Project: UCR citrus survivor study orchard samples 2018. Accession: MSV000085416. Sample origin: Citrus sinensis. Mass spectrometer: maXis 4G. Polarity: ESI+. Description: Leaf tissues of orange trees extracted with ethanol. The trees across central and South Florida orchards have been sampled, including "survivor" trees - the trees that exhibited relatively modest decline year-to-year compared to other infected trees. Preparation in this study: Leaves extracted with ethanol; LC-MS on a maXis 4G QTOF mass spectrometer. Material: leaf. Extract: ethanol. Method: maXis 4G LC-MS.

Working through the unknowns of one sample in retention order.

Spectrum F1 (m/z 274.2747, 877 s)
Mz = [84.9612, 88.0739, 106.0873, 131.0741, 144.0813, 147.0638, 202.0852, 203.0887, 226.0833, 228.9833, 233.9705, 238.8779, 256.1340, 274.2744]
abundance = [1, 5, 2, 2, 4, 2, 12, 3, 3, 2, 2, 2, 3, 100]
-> The ion is C16H36NO2+. A better scan would help confirm this.

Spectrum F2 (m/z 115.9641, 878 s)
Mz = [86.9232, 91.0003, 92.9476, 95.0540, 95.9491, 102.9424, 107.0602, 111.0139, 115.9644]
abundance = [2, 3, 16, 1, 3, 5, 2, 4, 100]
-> Likely inorganic or metal-containing ion. A better scan would help confirm this.

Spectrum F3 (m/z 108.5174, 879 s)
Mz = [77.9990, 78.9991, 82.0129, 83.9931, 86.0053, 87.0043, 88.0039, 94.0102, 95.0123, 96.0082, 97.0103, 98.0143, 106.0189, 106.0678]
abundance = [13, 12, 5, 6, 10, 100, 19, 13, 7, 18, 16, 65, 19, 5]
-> No confident match or formula.
